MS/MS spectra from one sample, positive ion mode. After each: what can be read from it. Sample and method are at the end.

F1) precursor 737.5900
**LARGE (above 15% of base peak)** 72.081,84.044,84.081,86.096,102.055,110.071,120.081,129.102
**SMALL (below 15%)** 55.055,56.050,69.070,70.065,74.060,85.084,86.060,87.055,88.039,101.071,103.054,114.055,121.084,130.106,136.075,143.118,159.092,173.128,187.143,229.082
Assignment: Low-mass fragments fit 159.092 C10H11N2+, 143.118 C7H15N2O+, 129.102 C6H13N2O+, 120.081 C8H10N+, 114.055 C5H8NO2+, 110.071 C5H8N3+, 102.055 C4H8NO2+, 101.071 C4H9N2O+, 88.039 C3H6NO2+, 87.055 C3H7N2O+, 86.096 C5H12N+, 86.060 C4H8NO+, 84.081 C5H10N+, 84.044 C4H6NO+, 74.060 C3H8NO+, 72.081 C4H10N+, 70.065 C4H8N+, 69.070 C5H9+, 56.050 C3H6N+. Commonly read as 120.081 (phenylalanine immonium), 110.071 (histidine immonium), 84.081 (lysine or pipecolate immonium), though other structures fit. Retention time: 4.2 min.

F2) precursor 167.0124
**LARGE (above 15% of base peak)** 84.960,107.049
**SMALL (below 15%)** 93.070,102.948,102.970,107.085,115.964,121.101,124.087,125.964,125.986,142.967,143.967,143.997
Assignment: Likely inorganic or metal-containing ion. Retention time: 4.2 min.

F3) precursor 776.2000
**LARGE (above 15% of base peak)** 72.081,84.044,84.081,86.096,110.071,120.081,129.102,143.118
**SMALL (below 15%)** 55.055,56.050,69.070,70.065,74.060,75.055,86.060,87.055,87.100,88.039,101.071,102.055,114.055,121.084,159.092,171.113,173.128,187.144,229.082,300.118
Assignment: Low-mass fragments fit 171.113 C8H15N2O2+, 159.092 C10H11N2+, 143.118 C7H15N2O+, 129.102 C6H13N2O+, 120.081 C8H10N+, 114.055 C5H8NO2+, 110.071 C5H8N3+, 102.055 C4H8NO2+, 101.071 C4H9N2O+, 88.039 C3H6NO2+, 87.055 C3H7N2O+, 86.096 C5H12N+, 86.060 C4H8NO+, 84.081 C5H10N+, 84.044 C4H6NO+, 74.060 C3H8NO+, 72.081 C4H10N+, 70.065 C4H8N+, 69.070 C5H9+, 56.050 C3H6N+, 55.055 C4H7+. Commonly read as 120.081 (phenylalanine immonium), 110.071 (histidine immonium), 86.096 (leucine or isoleucine immonium), though other structures fit. Retention time: 4.3 min.

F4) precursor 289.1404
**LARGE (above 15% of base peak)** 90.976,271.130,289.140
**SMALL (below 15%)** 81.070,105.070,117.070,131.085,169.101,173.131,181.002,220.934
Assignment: Best ion formula, uncertain: C15H22NaO4+. This scan alone may not settle the call. Retention time: 4.3 min.
Annotated peaks: 81.070: C6H9+ | 105.070: C8H9+ | 117.070: C9H9+ | 131.085: C10H11+ | 169.101: C13H13+ | 271.130: C15H20NaO3+ (loss of H2O) | 289.140: precursor

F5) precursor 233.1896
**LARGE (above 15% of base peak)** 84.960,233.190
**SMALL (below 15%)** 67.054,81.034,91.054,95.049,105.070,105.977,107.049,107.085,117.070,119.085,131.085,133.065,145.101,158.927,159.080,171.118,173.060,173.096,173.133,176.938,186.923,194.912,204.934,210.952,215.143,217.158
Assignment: Best ion formula, uncertain: C16H25O+. Retention time: 4.3 min.

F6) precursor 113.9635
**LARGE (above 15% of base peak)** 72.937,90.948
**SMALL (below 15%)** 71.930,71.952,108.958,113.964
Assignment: Likely inorganic or metal-containing ion. Retention time: 4.3 min.

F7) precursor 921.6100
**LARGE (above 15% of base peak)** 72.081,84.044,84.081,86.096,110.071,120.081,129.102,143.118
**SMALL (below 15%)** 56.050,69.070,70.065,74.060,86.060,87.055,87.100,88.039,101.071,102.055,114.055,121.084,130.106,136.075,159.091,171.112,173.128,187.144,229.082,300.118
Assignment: Low-mass fragments fit 171.112 C8H15N2O2+, 159.091 C10H11N2+, 143.118 C7H15N2O+, 129.102 C6H13N2O+, 120.081 C8H10N+, 114.055 C5H8NO2+, 110.071 C5H8N3+, 102.055 C4H8NO2+, 101.071 C4H9N2O+, 88.039 C3H6NO2+, 87.055 C3H7N2O+, 86.096 C5H12N+, 86.060 C4H8NO+, 84.081 C5H10N+, 84.044 C4H6NO+, 74.060 C3H8NO+, 72.081 C4H10N+, 70.065 C4H8N+, 69.070 C5H9+, 56.050 C3H6N+. Commonly read as 120.081 (phenylalanine immonium), 110.071 (histidine immonium), 86.096 (leucine or isoleucine immonium), though other structures fit. Retention time: 4.3 min.

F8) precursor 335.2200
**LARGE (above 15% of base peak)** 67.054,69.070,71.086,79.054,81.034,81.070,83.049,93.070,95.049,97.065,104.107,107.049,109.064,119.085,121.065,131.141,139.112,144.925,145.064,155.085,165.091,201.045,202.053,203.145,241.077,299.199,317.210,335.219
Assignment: C20H31O4+; most likely C20H30O4 as [M+H]+. No structure assigned. Retention time: 4.3 min.
Annotated peaks: 67.054: C5H7+ | 69.070: C5H9+ | 71.086: C5H11+ | 79.054: C6H7+ | 81.034: C5H5O+ | 81.070: C6H9+ | 83.049: C5H7O+ | 93.070: C7H9+ | 95.049: C6H7O+ | 97.065: C6H9O+ | 107.049: C7H7O+ | 109.064: C7H9O+ | 119.085: C9H11+ | 121.065: C8H9O+ | 139.112: C9H15O+ | 145.064: C10H9O+ | 155.085: C12H11+ | 165.091: C10H13O2+ | 317.210: C20H29O3+ (loss of H2O) | 335.219: precursor

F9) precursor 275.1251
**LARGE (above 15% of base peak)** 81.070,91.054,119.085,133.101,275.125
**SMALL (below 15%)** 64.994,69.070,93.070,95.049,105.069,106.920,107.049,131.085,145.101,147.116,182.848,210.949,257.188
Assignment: Best ion formula, uncertain: C14H20NaO4+. Retention time: 4.3 min.
Annotated peaks: 69.070: C5H9+ | 81.070: C6H9+ | 91.054: C7H7+ | 93.070: C7H9+ | 95.049: C6H7O+ | 105.069: C8H9+ | 107.049: C7H7O+ | 119.085: C9H11+ | 131.085: C10H11+ | 133.101: C10H13+ | 145.101: C11H13+ | 147.116: C11H15+ | 275.125: precursor

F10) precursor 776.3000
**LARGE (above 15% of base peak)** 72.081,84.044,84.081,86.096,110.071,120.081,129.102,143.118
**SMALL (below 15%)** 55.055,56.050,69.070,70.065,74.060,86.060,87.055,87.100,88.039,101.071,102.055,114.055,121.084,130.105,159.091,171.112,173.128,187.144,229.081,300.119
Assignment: Low-mass fragments fit 159.091 C10H11N2+, 143.118 C7H15N2O+, 129.102 C6H13N2O+, 120.081 C8H10N+, 114.055 C5H8NO2+, 110.071 C5H8N3+, 102.055 C4H8NO2+, 101.071 C4H9N2O+, 88.039 C3H6NO2+, 87.055 C3H7N2O+, 86.096 C5H12N+, 86.060 C4H8NO+, 84.081 C5H10N+, 84.044 C4H6NO+, 74.060 C3H8NO+, 72.081 C4H10N+, 70.065 C4H8N+, 69.070 C5H9+, 56.050 C3H6N+. Commonly read as 120.081 (phenylalanine immonium), 110.071 (histidine immonium), 86.096 (leucine or isoleucine immonium), though other structures fit. Retention time: 4.3 min.

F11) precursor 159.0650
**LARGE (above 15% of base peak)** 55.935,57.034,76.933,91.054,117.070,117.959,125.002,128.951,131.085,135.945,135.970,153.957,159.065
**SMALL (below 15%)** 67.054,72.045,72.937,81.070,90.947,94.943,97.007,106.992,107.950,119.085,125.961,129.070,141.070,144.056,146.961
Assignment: Best ion formula, uncertain: C7H11O4+. This scan alone may not settle the call. Retention time: 4.3 min.

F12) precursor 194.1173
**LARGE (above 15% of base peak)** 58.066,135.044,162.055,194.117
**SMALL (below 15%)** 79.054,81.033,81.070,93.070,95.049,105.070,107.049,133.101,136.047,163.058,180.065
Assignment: C11H16NO2+; most likely C11H15NO2 as [M+H]+. No structure assigned. Retention time: 4.3 min.
Annotated peaks: 58.066: C3H8N+ | 79.054: C6H7+ | 93.070: C7H9+ | 95.049: C6H7O+ (loss of C5H9NO) | 107.049: C7H7O+ (loss of C4H9NO) | 133.101: C10H13+ (loss of CH3NO2) | 135.044: C8H7O2+ (loss of C3H9N) | 194.117: precursor
Possible structures for C11H15NO2 [M+H]+ (probability): CNC(C)Cc1cccc(C(=O)O)c1 (in silico) 0.05 | Butyl 4-aminobenzoate, CCCCOC(=O)c1ccc(N)cc1 0.04 | 1,3-Benzodioxolylbutanamine, CCC(N)Cc1ccc2c(c1)OCO2 0.03 | none of these 0.88

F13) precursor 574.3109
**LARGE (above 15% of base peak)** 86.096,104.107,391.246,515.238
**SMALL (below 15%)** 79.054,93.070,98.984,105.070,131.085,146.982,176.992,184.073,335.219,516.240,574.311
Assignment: Tentatively the lipid LPC 18:2;O2 (C26H50NO9P, [M+Na]+). Retention time: 4.4 min.
Annotated peaks: 86.096: C5H12N+ | 104.107: C5H14NO+ | 146.982: C2H5NaO4P+ | 391.246: C21H36NaO5+ | 515.238: C23H41NaO9P+ (loss of C3H9N) | 574.311: precursor

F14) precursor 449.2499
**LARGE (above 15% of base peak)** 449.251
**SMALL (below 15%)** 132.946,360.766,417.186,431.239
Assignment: Best ion formula, uncertain: C23H38NaO7+. This ion alone may not settle the call. Retention time: 4.4 min.

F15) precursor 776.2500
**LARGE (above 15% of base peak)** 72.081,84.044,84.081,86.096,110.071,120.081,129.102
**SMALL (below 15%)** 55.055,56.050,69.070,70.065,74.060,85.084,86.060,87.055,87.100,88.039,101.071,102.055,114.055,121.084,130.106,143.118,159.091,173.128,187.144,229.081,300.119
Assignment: Low-mass fragments fit 159.091 C10H11N2+, 143.118 C7H15N2O+, 129.102 C6H13N2O+, 120.081 C8H10N+, 114.055 C5H8NO2+, 110.071 C5H8N3+, 102.055 C4H8NO2+, 101.071 C4H9N2O+, 88.039 C3H6NO2+, 87.055 C3H7N2O+, 86.096 C5H12N+, 86.060 C4H8NO+, 84.081 C5H10N+, 84.044 C4H6NO+, 74.060 C3H8NO+, 72.081 C4H10N+, 70.065 C4H8N+, 69.070 C5H9+, 56.050 C3H6N+. Commonly read as 120.081 (phenylalanine immonium), 110.071 (histidine immonium), 84.081 (lysine or pipecolate immonium), though other structures fit. Retention time: 4.4 min.

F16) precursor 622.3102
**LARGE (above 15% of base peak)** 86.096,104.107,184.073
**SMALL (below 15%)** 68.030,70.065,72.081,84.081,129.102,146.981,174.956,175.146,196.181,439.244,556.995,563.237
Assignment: Tentatively the lipid PC 22:5;O (C30H50NO9P, [M+Na]+). Retention time: 4.4 min.
Annotated peaks: 70.065: C4H8N+ | 72.081: C4H10N+ | 86.096: C5H12N+ | 104.107: C5H14NO+ | 563.237: C27H41NaO9P+ (loss of C3H9N)

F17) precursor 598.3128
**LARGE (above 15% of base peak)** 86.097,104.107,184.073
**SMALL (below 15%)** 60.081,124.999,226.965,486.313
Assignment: Candidate ion formulas, none certain: C30H49NO9P+ 0.72; C35H45NNaO6+ 0.10. If right, neutral C30H48NO9P, [M+H]+. Assuming C30H49NO9P+: fragment formulas: 184.073 C5H15NO4P+, 124.999 C2H6O4P+, 104.107 C5H14NO+, 86.097 C5H12N+. Retention time: 4.4 min.

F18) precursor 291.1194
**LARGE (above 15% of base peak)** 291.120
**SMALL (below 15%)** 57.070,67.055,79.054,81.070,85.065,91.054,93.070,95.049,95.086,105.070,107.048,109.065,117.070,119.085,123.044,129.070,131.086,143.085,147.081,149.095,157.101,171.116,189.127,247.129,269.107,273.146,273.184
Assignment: Best ion formula, uncertain: C14H20NaO5+. Retention time: 4.4 min.
Annotated peaks: 57.070: C4H9+ | 67.055: C5H7+ | 79.054: C6H7+ | 81.070: C6H9+ | 85.065: C5H9O+ | 91.054: C7H7+ | 93.070: C7H9+ | 95.049: C6H7O+ | 95.086: C7H11+ | 105.070: C8H9+ | 107.048: C7H7O+ | 109.065: C7H9O+ | 117.070: C9H9+ | 119.085: C9H11+ | 123.044: C7H7O2+ | 129.070: C10H9+ | 131.086: C10H11+ | 143.085: C11H11+ | 147.081: C10H11O+ | 149.095: C10H13O+ | 157.101: C12H13+ | 171.116: C13H15+ | 189.127: C13H17O+ | 247.129: C13H20NaO3+ (loss of CO2) | 291.120: precursor

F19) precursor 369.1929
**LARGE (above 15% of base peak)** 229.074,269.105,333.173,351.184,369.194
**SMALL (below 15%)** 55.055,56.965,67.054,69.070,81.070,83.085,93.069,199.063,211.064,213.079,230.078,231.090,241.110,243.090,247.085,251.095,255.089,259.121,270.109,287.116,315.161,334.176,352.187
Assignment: Mass differences fit 2 H2O to 333.173. Low-mass fragments fit 83.085 C6H11+, 81.070 C6H9+. Candidate ion formulas, none certain: C16H33O7S+ 0.33. Retention time: 4.4 min.

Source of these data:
Species: Mus musculus
Mass spectrometer: Q Exactive
Preparation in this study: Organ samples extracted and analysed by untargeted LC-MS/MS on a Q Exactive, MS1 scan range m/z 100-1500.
Run details: material: heart; sex: female
Dataset: ABX 3D Mouse Plates 22-28
Keywords: 3DMouse
Accession: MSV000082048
